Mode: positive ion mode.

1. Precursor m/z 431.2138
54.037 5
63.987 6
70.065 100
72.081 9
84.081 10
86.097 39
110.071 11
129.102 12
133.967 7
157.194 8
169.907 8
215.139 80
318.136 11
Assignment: By mass alone: 157.194 C11H25+, 129.102 C6H13N2O+, 110.071 C5H8N3+, 86.097 C5H12N+, 84.081 C5H10N+, 72.081 C4H10N+, 70.065 C4H8N+. Possible markers: 86.097 (leucine or isoleucine immonium), 70.065 (proline immonium). Retention 43 s.

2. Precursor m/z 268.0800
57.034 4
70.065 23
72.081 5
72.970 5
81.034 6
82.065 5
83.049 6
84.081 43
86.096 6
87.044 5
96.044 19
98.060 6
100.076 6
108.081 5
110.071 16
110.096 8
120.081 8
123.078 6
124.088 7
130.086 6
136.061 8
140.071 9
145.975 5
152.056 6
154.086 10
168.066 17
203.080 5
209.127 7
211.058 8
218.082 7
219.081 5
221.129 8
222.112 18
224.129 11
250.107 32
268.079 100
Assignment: By mass alone: 168.066 C8H10NO3+, 154.086 C8H12NO2+, 140.071 C7H10NO2+, 136.061 C5H6N5+, 130.086 C6H12NO2+, 120.081 C8H10N+, 110.096 C7H12N+, 110.071 C5H8N3+, 108.081 C7H10N+, 100.076 C5H10NO+, 98.060 C5H8NO+, 96.044 C5H6NO+, 87.044 C4H7O2+, 86.096 C5H12N+, 84.081 C5H10N+, 83.049 C5H7O+, 82.065 C5H8N+, 81.034 C5H5O+, 72.081 C4H10N+, 70.065 C4H8N+, 57.034 C3H5O+. Possible markers: 136.061 (protonated adenine), 120.081 (phenylalanine immonium), 110.071 (histidine immonium). Retention 39 s.

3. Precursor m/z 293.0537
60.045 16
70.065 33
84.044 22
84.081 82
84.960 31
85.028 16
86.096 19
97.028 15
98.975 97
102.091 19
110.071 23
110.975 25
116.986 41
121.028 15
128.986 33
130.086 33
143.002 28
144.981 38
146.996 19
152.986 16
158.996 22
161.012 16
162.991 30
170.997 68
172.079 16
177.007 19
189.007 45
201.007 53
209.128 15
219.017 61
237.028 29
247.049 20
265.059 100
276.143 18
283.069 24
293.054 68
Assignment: Likely calcium adduct ion: CaC9H17O8+. Retention 21 s.

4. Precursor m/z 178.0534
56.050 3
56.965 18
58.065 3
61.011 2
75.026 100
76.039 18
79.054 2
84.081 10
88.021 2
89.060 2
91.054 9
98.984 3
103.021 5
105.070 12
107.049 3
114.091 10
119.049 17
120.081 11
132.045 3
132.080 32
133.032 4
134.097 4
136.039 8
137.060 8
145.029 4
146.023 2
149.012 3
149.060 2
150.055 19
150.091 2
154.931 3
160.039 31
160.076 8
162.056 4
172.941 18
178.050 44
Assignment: Ion formula probably C6H12NO3S+. Retention 36 s.

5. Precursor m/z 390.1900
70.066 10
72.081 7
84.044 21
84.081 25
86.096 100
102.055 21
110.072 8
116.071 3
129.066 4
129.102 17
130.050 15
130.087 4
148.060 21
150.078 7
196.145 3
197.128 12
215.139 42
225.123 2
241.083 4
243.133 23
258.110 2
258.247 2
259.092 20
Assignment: By mass alone: 148.060 C5H10NO4+, 130.050 C5H8NO3+, 129.102 C6H13N2O+, 102.055 C4H8NO2+, 86.096 C5H12N+, 84.081 C5H10N+, 84.044 C4H6NO+, 72.081 C4H10N+, 70.066 C4H8N+. Possible markers: 86.096 (leucine or isoleucine immonium), 84.081 (lysine or pipecolate immonium), 84.044 (glutamate or glutamine fragment). Retention 32 s.

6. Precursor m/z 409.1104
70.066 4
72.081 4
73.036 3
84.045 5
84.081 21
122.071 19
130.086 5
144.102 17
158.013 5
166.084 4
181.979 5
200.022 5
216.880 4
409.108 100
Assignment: By mass alone: 144.102 C7H14NO2+, 130.086 C6H12NO2+, 122.071 C6H8N3+, 84.081 C5H10N+, 84.045 C4H6NO+, 72.081 C4H10N+, 70.066 C4H8N+. Possible markers: 84.081 (lysine or pipecolate immonium), 84.045 (glutamate or glutamine fragment), 70.066 (proline immonium). Retention 18 s.

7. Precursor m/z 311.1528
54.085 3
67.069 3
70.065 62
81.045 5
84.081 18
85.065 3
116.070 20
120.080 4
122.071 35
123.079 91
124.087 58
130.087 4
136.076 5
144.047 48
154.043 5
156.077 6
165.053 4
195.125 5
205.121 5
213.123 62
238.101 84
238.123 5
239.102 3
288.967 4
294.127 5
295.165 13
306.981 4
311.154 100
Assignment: By mass alone: 156.077 C6H10N3O2+, 124.087 C6H10N3+, 122.071 C6H8N3+, 116.070 C5H10NO2+, 84.081 C5H10N+, 81.045 C4H5N2+, 70.065 C4H8N+. Possible markers: 84.081 (lysine or pipecolate immonium), 70.065 (proline immonium). Retention 45 s.

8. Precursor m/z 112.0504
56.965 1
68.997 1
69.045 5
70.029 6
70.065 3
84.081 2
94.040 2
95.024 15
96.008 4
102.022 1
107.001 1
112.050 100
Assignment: Likely Cytosine, N=c1ccnc(O)[nH]1 (C4H5N3O, [M+H]+). Class: Diazines. Retention 20 s.
Annotated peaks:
112.050 = C4H6N3O+ (precursor)
95.024 = C4H3N2O+ (NH3 lost)
94.040 = C4H4N3+ (H2O lost)
70.029 = C3H4NO+ (CH2N2 lost)
69.045 = C3H5N2+ (HNCO lost)
Ranked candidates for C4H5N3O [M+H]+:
Cytosine, N=c1ccnc(O)[nH]1, p=0.72
Isocytosine, Nc1nc(=O)cc[nH]1, p=0.04
none of these, p=0.24

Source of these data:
Source: Mus musculus
Acquired on: Q Exactive
Treatment: MV
Material: stool
Sleep: sleep deprivation
Latitude and longitude as deposited: 42.06 N, 87.67 W
Time: necropsy
Strain: C57BL/6N
Method: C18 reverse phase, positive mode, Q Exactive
Extract: methanol-water (1:1)
Dataset: ONR Primary - Stool
Repository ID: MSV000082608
